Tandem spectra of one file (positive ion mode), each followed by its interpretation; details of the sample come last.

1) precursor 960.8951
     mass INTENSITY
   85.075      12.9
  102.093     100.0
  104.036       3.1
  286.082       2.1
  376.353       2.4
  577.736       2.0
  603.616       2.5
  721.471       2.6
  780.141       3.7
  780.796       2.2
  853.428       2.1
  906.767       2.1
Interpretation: Tentative composition C61H118NO6+. Much of the strong signal is not assigned to this ion. Elutes at 43.3 min.

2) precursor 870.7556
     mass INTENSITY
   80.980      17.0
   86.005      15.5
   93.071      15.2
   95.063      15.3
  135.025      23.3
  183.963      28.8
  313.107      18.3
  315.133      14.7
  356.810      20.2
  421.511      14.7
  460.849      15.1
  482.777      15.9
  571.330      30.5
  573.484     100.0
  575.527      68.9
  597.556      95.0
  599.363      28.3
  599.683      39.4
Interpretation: Composition C55H100NO6+; not identified further. Elutes at 43.3 min.

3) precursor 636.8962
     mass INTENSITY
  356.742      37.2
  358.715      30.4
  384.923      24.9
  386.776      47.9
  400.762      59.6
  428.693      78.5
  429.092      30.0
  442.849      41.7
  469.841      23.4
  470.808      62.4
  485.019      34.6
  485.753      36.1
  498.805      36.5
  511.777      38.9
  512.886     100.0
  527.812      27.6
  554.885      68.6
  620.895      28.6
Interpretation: Reads as inorganic or metal-containing ion. Estimated probability 0.65. Elutes at 43.3 min.

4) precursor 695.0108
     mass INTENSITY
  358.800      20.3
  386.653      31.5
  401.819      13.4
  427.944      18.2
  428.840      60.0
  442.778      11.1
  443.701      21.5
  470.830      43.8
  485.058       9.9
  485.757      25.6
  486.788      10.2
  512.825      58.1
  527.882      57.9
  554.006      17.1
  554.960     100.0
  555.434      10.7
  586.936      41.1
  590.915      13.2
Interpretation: Reads as inorganic or metal-containing ion. Estimated probability 0.65. Elutes at 43.3 min.

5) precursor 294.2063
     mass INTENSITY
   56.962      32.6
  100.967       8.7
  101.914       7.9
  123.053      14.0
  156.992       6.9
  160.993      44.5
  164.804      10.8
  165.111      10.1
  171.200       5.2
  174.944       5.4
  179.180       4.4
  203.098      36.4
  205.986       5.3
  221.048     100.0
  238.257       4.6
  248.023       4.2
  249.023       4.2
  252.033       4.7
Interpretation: Tentative composition C17H28NO3+. Much of the strong signal is not assigned to this ion. Elutes at 43.3 min.

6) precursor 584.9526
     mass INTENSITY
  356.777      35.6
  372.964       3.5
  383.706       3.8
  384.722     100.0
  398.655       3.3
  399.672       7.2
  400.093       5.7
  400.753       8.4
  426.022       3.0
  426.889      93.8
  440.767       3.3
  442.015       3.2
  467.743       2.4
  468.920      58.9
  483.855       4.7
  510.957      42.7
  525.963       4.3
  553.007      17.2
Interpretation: Reads as inorganic or metal-containing ion. Estimated probability 0.65. Elutes at 43.3 min.

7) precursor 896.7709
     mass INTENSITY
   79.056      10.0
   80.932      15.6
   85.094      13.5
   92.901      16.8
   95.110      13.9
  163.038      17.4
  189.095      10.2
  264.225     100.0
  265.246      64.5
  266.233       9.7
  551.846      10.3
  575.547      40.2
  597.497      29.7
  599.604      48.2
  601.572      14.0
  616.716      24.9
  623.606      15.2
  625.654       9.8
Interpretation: Tentative composition C57H102NO6+. Much of the strong signal is not assigned to this ion. Elutes at 43.3 min.

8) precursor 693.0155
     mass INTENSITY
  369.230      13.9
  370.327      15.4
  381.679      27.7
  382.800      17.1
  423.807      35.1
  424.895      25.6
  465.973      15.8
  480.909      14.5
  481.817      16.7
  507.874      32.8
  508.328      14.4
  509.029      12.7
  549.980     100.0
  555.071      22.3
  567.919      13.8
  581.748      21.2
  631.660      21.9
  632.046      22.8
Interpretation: Reads as inorganic or metal-containing ion. Estimated probability 0.65. Elutes at 43.3 min.

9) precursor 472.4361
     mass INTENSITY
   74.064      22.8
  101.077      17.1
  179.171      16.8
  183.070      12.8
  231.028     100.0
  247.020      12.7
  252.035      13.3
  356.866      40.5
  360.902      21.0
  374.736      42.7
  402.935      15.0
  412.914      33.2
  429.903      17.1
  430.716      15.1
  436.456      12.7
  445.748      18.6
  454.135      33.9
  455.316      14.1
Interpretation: Tentative composition C28H58NO4+. Much of the strong signal is not assigned to this ion. Elutes at 43.3 min.

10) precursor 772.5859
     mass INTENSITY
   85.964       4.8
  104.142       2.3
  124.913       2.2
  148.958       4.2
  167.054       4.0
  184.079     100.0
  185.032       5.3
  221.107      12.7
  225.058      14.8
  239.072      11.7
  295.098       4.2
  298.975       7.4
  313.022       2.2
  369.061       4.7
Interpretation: Tentative composition C43H83NO8P+. Much of the strong signal is not assigned to this ion. Elutes at 43.3 min.

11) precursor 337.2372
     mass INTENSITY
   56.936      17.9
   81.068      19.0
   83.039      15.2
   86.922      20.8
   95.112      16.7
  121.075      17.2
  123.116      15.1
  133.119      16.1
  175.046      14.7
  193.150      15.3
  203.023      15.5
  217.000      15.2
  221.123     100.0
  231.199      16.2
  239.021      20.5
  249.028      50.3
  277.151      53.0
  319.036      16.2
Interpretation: Tentative composition C20H33O4+. Much of the strong signal is not assigned to this ion. Elutes at 43.3 min.

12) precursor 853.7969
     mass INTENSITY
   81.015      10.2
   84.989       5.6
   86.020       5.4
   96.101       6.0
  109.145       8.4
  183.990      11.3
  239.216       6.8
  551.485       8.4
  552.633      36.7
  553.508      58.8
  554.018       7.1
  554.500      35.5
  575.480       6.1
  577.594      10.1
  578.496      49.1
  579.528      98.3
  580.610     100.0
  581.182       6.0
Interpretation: Tentative composition C52H105N2O6+. Another ion of the same compound would help confirm this. Elutes at 43.3 min.

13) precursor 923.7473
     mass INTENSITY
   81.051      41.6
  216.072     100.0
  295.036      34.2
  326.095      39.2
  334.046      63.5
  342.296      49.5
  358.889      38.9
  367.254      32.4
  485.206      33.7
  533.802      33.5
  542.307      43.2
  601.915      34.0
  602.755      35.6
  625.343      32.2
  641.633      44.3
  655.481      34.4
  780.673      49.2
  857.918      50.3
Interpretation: Tentative composition C57H104KO6+. Another ion of the same compound would help confirm this. Much of the strong signal is not assigned to this ion. Elutes at 43.3 min.

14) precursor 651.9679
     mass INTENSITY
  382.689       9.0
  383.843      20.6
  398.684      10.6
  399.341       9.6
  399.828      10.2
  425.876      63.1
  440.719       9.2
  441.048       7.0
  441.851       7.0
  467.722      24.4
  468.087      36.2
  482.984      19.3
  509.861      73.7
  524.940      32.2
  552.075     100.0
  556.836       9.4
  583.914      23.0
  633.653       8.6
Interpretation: Reads as inorganic or metal-containing ion. Estimated probability 0.65. Elutes at 43.3 min.

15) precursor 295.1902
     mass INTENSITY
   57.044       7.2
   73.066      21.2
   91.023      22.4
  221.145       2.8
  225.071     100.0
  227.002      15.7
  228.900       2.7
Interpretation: Reads as siloxane background ion. This scan alone may not settle the call. Estimated probability 0.93. Elutes at 43.3 min.

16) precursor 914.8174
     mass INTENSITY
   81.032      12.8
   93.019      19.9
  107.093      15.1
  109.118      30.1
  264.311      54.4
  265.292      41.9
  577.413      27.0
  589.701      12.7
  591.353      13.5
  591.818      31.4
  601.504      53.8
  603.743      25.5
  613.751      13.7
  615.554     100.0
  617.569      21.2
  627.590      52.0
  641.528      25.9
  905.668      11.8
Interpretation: Composition C58H108NO6+; not identified further. Elutes at 43.3 min.

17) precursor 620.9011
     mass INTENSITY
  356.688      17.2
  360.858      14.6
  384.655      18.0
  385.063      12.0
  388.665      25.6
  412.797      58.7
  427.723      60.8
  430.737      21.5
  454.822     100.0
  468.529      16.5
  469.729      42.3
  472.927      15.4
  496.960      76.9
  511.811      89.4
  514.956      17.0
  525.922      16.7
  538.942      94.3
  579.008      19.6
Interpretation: Reads as inorganic or metal-containing ion. Estimated probability 0.65. Elutes at 43.3 min.

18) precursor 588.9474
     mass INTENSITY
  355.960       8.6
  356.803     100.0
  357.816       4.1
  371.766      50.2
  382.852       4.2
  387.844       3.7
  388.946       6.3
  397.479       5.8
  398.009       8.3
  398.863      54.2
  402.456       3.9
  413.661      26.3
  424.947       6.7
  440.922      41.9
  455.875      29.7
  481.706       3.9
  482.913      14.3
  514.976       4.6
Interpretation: Reads as inorganic or metal-containing ion. Estimated probability 0.65. Elutes at 43.3 min.

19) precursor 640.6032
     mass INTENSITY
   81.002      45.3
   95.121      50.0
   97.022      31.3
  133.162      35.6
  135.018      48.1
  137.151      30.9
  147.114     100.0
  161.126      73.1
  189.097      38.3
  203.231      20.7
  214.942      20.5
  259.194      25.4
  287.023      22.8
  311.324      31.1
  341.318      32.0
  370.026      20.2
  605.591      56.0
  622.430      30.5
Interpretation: Tentative composition C43H78NO2+. Much of the strong signal is not assigned to this ion. Elutes at 43.3 min.

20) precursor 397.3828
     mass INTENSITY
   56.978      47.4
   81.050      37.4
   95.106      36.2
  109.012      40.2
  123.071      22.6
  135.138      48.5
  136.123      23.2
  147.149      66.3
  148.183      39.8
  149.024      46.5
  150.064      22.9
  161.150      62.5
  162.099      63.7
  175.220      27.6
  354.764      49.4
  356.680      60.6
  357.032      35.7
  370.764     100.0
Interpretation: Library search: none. No formula scored well. Elutes at 43.3 min.

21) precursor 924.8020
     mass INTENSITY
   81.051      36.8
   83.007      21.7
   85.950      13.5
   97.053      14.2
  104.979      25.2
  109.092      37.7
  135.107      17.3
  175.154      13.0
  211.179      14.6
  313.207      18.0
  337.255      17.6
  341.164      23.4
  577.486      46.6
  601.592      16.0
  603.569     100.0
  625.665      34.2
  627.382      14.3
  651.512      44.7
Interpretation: Tentative composition C59H106NO6+. Elutes at 43.3 min.

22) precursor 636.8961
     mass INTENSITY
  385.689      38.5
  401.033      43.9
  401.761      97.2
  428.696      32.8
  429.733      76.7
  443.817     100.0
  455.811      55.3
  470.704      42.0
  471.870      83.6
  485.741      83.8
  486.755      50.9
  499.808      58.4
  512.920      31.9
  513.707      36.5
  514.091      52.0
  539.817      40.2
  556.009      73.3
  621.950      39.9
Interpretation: Reads as inorganic or metal-containing ion. Estimated probability 0.65. Elutes at 43.3 min.

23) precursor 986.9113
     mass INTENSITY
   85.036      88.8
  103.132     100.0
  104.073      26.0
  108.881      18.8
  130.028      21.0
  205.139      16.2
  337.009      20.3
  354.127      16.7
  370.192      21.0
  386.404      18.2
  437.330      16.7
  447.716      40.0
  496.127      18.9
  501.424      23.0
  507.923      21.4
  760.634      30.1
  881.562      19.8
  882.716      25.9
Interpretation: Tentative composition C63H120NO6+. Much of the strong signal is not assigned to this ion. Elutes at 43.3 min.

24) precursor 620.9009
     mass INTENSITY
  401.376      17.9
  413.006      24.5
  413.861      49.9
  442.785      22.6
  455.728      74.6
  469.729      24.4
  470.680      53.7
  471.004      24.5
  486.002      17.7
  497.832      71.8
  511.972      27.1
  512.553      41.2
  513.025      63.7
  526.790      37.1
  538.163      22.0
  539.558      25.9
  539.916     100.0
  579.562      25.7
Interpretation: Reads as inorganic or metal-containing ion. Estimated probability 0.65. Elutes at 43.3 min.

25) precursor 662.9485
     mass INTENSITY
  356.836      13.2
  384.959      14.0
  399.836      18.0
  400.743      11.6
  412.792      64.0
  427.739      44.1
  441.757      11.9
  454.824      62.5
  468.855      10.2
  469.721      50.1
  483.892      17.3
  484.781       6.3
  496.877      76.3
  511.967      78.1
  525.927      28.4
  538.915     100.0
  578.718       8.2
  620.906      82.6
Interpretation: Reads as inorganic or metal-containing ion. Estimated probability 0.65. Elutes at 43.4 min.

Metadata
Organism: Homo sapiens
Instrument: Orbitrap Eclipse
Study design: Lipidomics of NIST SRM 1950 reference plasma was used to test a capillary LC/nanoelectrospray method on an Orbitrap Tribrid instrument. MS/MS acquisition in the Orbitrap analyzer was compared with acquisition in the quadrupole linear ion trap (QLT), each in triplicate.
This injection: material: plasma (NIST SRM 1950 reference material); method: MS/MS in quadrupole linear ion trap
Dataset: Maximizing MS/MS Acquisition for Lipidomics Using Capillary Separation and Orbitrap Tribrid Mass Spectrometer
